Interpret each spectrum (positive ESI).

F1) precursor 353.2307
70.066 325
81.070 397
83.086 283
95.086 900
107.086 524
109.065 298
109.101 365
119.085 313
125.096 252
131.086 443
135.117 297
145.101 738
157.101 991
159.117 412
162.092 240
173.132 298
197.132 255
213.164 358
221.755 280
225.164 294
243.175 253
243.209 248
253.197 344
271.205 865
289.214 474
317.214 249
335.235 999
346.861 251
By mass alone: 173.132 C13H17+, 159.117 C12H15+, 157.101 C12H13+, 145.101 C11H13+, 135.117 C10H15+, 131.086 C10H11+, 125.096 C8H13O+, 119.085 C9H11+, 109.101 C8H13+, 109.065 C7H9O+, 107.086 C8H11+, 95.086 C7H11+, 83.086 C6H11+, 81.070 C6H9+, 70.066 C4H8N+. Commonly read as 70.066 (proline immonium), though other structures fit. RT = 3.6 min

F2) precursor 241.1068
93.070 21
95.086 34
117.069 22
119.085 38
135.080 162 C9H11O+ loss of C3H6O4
135.117 25
145.102 70 C11H13+ loss of CH4O5
147.116 20
157.102 35
159.117 30
171.116 54
181.050 21
181.086 999 C10H13O3+ loss of C2H4O2
182.090 36
185.133 88
195.101 21
195.118 24
199.149 22
213.163 24
Likely formula C12H16O5 ([M+H]+, ion C12H17O5+). RT = 3.8 min

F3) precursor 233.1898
81.070 380 C6H9+ loss of C10H16O
93.070 148 C7H9+ loss of C9H16O
95.085 143 C7H11+ loss of C9H14O
97.065 167 C6H9O+ loss of C10H16
105.070 392 C8H9+ loss of C8H16O
107.086 133 C8H11+ loss of C8H14O
119.086 183 C9H11+ loss of C7H14O
121.101 241 C9H13+ loss of C7H12O
131.086 221 C10H11+ loss of C6H14O
133.101 293 C10H13+ loss of C6H12O
135.081 87 C9H11O+ loss of C7H14
135.117 189 C10H15+ loss of C6H10O
145.101 309 C11H13+ loss of C5H12O
147.117 155 C11H15+ loss of C5H10O
155.085 157
159.081 222
159.117 305 C12H15+ loss of C4H10O
169.101 151
171.118 128 C13H15+ loss of C3H10O
173.133 849 C13H17+ loss of C3H8O
175.112 191 C12H15O+ loss of C4H10
187.112 93
187.148 173 C14H19+ loss of C2H6O
197.133 346
205.159 97 C14H21O+ loss of C2H4
215.144 582
215.180 999 C16H23+ loss of H2O
233.189 318 C16H25O+ precursor
The ion is C16H25O+. This scan alone may not settle the call. RT = 3.8 min

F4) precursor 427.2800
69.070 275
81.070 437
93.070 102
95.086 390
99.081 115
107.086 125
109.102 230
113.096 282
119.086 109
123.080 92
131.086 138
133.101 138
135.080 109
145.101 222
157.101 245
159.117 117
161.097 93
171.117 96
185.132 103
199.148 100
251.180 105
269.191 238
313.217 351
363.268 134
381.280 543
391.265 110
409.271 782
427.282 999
By mass alone: 171.117 C13H15+, 159.117 C12H15+, 157.101 C12H13+, 145.101 C11H13+, 135.080 C9H11O+, 133.101 C10H13+, 131.086 C10H11+, 123.080 C8H11O+, 119.086 C9H11+, 113.096 C7H13O+, 109.102 C8H13+, 107.086 C8H11+, 99.081 C6H11O+, 95.086 C7H11+, 93.070 C7H9+, 81.070 C6H9+, 69.070 C5H9+. RT = 3.9 min

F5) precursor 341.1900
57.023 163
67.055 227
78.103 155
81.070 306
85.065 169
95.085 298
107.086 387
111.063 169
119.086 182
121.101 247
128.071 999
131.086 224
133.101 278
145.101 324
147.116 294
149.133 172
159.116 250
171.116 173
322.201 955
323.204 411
By mass alone: 149.133 C11H17+, 133.101 C10H13+, 131.086 C10H11+, 128.071 C6H10NO2+, 121.101 C9H13+, 119.086 C9H11+, 107.086 C8H11+, 95.085 C7H11+, 85.065 C5H9O+, 81.070 C6H9+, 67.055 C5H7+. RT = 3.9 min

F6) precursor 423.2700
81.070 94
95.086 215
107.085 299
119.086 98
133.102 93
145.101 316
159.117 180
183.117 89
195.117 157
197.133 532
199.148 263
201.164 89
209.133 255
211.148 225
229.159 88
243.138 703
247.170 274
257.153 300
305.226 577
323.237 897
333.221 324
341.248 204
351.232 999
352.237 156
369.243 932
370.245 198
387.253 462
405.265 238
By mass alone: 159.117 C12H15+, 145.101 C11H13+, 133.102 C10H13+, 119.086 C9H11+, 107.085 C8H11+, 95.086 C7H11+, 81.070 C6H9+. RT = 4.0 min

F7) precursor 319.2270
81.070 179 C6H9+
95.086 638 C7H11+
105.070 384 C8H9+
107.086 342 C8H11+
109.101 374 C8H13+
119.086 479 C9H11+
121.101 581 C9H13+ loss of C11H18O3
131.086 172 C10H11+ loss of C10H20O3
133.101 308 C10H13+ loss of C10H18O3
135.117 285 C10H15+ loss of C10H16O3
137.097 292 C9H13O+ loss of C11H18O2
147.117 592 C11H15+ loss of C9H16O3
149.096 167 C10H13O+ loss of C10H18O2
159.117 456 C12H15+ loss of C8H16O3
171.117 162 C13H15+ loss of C7H16O3
173.133 308 C13H17+ loss of C7H14O3
185.133 274 C14H17+ loss of C6H14O3
193.123 178 C12H17O2+ loss of C8H14O
227.180 293 C17H23+ loss of C3H8O3
255.174 999 C18H23O+ loss of C2H8O2
255.211 356 C19H27+ loss of CH2O2 + H2O
272.209 297
273.185 804 C18H25O2+ loss of C2H6O
273.221 601 C19H29O+ loss of CH2O2
301.143 283
301.180 652
301.216 447 C20H29O2+ loss of H2O
319.225 768 C20H31O3+ precursor
Likely formula C20H30O3 ([M+H]+, ion C20H31O3+). RT = 4.0 min.
Chance of each structure for C20H30O3 [M+H]+: 7alpha-Hydroxykaur-16-en-19-oic acid, C=C1CC23CC1CCC2C1(C)CCCC(C)(C(=O)O)C1CC3O 0.09; Steviol, C=C1CC23CCC4C(C)(C(=O)O)CCCC4(C)C2CCC1(O)C3 0.08; Isosteviol, CC12CCC3C(CCC4C(C)(C(=O)O)CCCC34C)(CC1=O)C2 0.07; something else 0.76

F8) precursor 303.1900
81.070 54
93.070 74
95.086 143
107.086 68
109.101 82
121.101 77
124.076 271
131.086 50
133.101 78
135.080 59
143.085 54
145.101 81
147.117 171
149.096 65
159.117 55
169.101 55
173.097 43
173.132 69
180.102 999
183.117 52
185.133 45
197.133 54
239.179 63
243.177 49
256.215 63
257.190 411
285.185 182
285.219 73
By mass alone: 173.132 C13H17+, 169.101 C13H13+, 159.117 C12H15+, 147.117 C11H15+, 145.101 C11H13+, 143.085 C11H11+, 133.101 C10H13+, 131.086 C10H11+, 124.076 C7H10NO+, 121.101 C9H13+, 109.101 C8H13+, 107.086 C8H11+, 95.086 C7H11+, 93.070 C7H9+, 81.070 C6H9+. RT = 4.2 min

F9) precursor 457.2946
69.070 198 C5H9+
81.070 73 C6H9+
93.070 122 C7H9+
95.086 195 C7H11+
105.070 96 C8H9+
107.086 234 C8H11+
109.101 250 C8H13+
119.086 200 C9H11+
121.101 81 C9H13+
133.102 120 C10H13+
135.117 103 C10H15+
145.101 244 C11H13+
147.117 97 C11H15+
159.117 79 C12H15+
171.116 76 C13H15+
173.095 62 C12H13O+
180.102 103
183.117 61 C14H15+
187.113 65 C13H15O+
253.160 61
297.186 120 C20H25O2+ loss of C8H16O3
313.184 73
314.186 70
315.195 116 C20H27O3+ loss of C8H14O2
411.290 104 C27H39O3+ loss of CH2O2
421.271 213
439.281 644
457.297 999 C28H41O5+ precursor
The ion is C28H41O5+. RT = 4.4 min

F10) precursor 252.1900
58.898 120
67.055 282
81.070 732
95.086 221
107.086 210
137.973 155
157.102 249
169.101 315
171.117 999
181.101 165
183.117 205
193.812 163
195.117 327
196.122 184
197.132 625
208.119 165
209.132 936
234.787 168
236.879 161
Unknown. RT = 4.4 min

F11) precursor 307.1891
81.070 110 C6H9+
93.070 230 C7H9+
95.086 284 C7H11+
97.065 80 C6H9O+
105.070 77 C8H9+
107.049 907 C7H7O+
107.085 75 C8H11+
109.101 263 C8H13+ loss of C10H14O4
119.086 113 C9H11+ loss of C9H16O4
121.065 346 C8H9O+ loss of C10H18O3
121.101 350 C9H13+ loss of C9H14O4
133.065 88 C9H9O+ loss of C9H18O3
133.102 104 C10H13+ loss of C8H14O4
145.101 83 C11H13+ loss of C7H14O4
147.080 999 C10H11O+ loss of C8H16O3
149.096 80 C10H13O+ loss of C8H14O3
159.080 128 C11H11O+ loss of C7H16O3
159.117 97 C12H15+ loss of C6H12O4
167.107 84 C10H15O2+ loss of C8H12O2
173.096 96 C12H13O+ loss of C6H14O3
182.118 179
201.164 273 C15H21+ loss of C3H6O4
229.159 884 C16H21O+ loss of C2H6O3
261.184 81 C17H25O2+ loss of CH2O2
271.171 112
275.164 207 C17H23O3+ loss of CH4O
289.179 120
307.190 351 C18H27O4+ precursor
Likely formula C18H26O4 ([M+H]+, ion C18H27O4+). RT = 4.6 min

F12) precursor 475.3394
60.045 50
67.055 80 C5H7+
69.070 75 C5H9+
81.070 98 C6H9+
95.086 129 C7H11+
107.085 80 C8H11+
109.101 126 C8H13+
114.862 60
119.086 103 C9H11+
121.101 103 C9H13+
133.102 90 C10H13+
135.081 107 C9H11O+
147.117 110 C11H15+
157.101 87 C12H13+
191.181 74
228.809 63
230.180 65
270.908 70
439.283 89
475.342 999 C29H47O5+ precursor
Tentative composition C29H47O5+. This scan alone may not settle the call. RT = 4.8 min

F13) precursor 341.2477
51.038 46
66.969 54
69.070 71 C5H9+
71.086 49 C5H11+
79.054 62 C6H7+
81.070 118 C6H9+
83.086 56 C6H11+
91.054 80 C7H7+
93.070 122 C7H9+
95.085 84 C7H11+
105.070 254 C8H9+
107.086 140 C8H11+
109.101 110 C8H13+
119.086 95 C9H11+
120.837 56
121.101 85 C9H13+
131.086 227 C10H11+
133.101 163 C10H13+
145.101 400 C11H13+ loss of C12H20O2
147.117 232 C11H15+ loss of C12H18O2
155.857 60
159.118 321 C12H15+ loss of C11H18O2
171.116 71 C13H15+ loss of C10H18O2
185.133 130 C14H17+ loss of C9H16O2
199.149 106 C15H19+ loss of C8H14O2
341.247 999 C23H33O2+ precursor
Likely formula C23H36O4 ([M+H-2H2O]+, ion C23H33O2+). Likely class: Steroids and steroid derivatives. RT = 4.8 min

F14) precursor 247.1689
69.070 56 C5H9+ loss of C11H14O2
81.070 91 C6H9+ loss of C10H14O2
93.070 90 C7H9+ loss of C9H14O2
97.102 61 C7H13+ loss of C9H10O2
105.070 75 C8H9+ loss of C8H14O2
109.101 61 C8H13+ loss of C8H10O2
119.086 138 C9H11+ loss of C7H12O2
121.101 64 C9H13+ loss of C7H10O2
124.087 650
131.086 93 C10H11+ loss of C6H12O2
133.101 72 C10H13+ loss of C6H10O2
145.102 271 C11H13+ loss of C5H10O2
147.117 89 C11H15+ loss of C5H8O2
149.096 116 C10H13O+ loss of C6H10O
157.102 66 C12H13+ loss of C4H10O2
159.117 94 C12H15+ loss of C4H8O2
163.036 62
169.101 85 C13H13+ loss of C3H10O2
171.119 75
174.098 115
183.104 74
185.133 74 C14H17+ loss of C2H6O2
187.148 130 C14H19+ loss of C2H4O2
201.163 288 C15H21+ loss of CH2O2
211.148 114 C16H19+ loss of 2 H2O
229.159 125 C16H21O+ loss of H2O
247.170 999 C16H23O2+ precursor
The ion is C16H23O2+. This scan alone may not settle the call. RT = 4.9 min

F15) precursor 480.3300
81.070 84 C6H9+
93.070 61 C7H9+
95.086 89 C7H11+
107.086 79 C8H11+
109.101 92 C8H13+
135.115 55
159.117 229 C12H15+
161.134 58
199.149 79 C15H19+
201.014 59
253.195 79 C19H25+
299.099 73
409.274 999 C27H37O3+ loss of H9NO3
410.280 118
427.284 279 C27H39O4+ loss of 2 H2O + NH3
Likely formula C27H42O6 ([M+NH4]+, ion C27H46NO6+). Likely class: Steroids and steroid derivatives. RT = 4.9 min

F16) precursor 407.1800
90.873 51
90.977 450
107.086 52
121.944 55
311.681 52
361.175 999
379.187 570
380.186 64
Mass differences fit CH2O2 to 361.175. By mass alone: 107.086 C8H11+. RT = 5.3 min

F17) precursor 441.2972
69.070 36 C5H9+
81.070 31 C6H9+
83.049 18 C5H7O+
93.956 18
95.086 41 C7H11+
97.043 18
109.101 76 C8H13+
119.086 24 C9H11+
123.116 27 C9H15+
125.096 21 C8H13O+
133.101 21 C10H13+
135.116 23 C10H15+
149.096 207 C10H13O+
149.133 27 C11H17+
159.117 25 C12H15+
187.112 18 C13H15O+
304.027 19
423.288 100 C26H40NaO3+ loss of H2O
441.296 999 C26H42NaO4+ precursor
[M+Na]+ of C26H42O4; best candidate, uncertain: Maxacalcitol, C=C1C(=CC=C2CCCC3(C)C2CCC3C(C)OCCC(C)(C)O)CC(O)CC1O. This scan alone may not settle the call. RT = 5.4 min.
Chance of each structure for C26H42O4 [M+Na]+: Maxacalcitol, C=C1C(=CC=C2CCCC3(C)C2CCC3C(C)OCCC(C)(C)O)CC(O)CC1O 0.55; CCC1C(=O)C2C3CCC(C(C)CCC(=O)O)C3(C)CCC2C2(C)CCC(O)CC12 0.07; C=C1C(=CC=C2CCCC3(C)C2CCC3C(C)COCC(C)(C)O)CC(O)CC1O 0.04; CC1OC(O)C2C1C(O)CC1C3(C)CCC4C(C)(C)CCCC4(C)C3CC(=O)C21C 0.03; something else 0.31

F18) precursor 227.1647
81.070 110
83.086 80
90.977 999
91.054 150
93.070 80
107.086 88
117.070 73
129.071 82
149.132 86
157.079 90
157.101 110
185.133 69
The ion is C13H23O3+. RT = 5.4 min

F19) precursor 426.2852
67.055 52 C5H7+
69.070 61 C5H9+
81.070 180 C6H9+
82.065 39
93.070 74 C7H9+
95.086 158 C7H11+
107.085 76 C8H11+
109.101 174 C8H13+
109.947 34
119.086 52 C9H11+
121.101 78 C9H13+
135.117 50 C10H15+
147.116 34
149.096 151 C10H13O+
161.133 37
204.926 30
247.205 45 C17H27O+ loss of C6H13NO5
276.232 173 C18H30NO+ loss of C5H10O5
296.258 289 C18H34NO2+ loss of C5H6O4
308.258 999 C19H34NO2+ loss of C4H6O4
309.259 41
311.812 34
364.249 41 C21H34NO4+ loss of C2H6O2
Tentative composition C23H40NO6+. RT = 5.5 min

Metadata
Sample origin: Rattus norvegicus
MS platform: Q Exactive
Preparation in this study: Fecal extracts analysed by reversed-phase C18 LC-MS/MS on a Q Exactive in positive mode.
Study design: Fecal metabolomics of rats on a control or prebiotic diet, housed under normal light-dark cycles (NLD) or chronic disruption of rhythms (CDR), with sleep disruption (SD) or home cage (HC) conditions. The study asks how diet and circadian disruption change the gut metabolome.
This injection: setting: normal light-dark cycle; treatment: prebiotic diet; material: feces
Data set: ONR Primary - Rat - fecal
Tags: ONR, Stool, metabolomics, sleep, GNPS
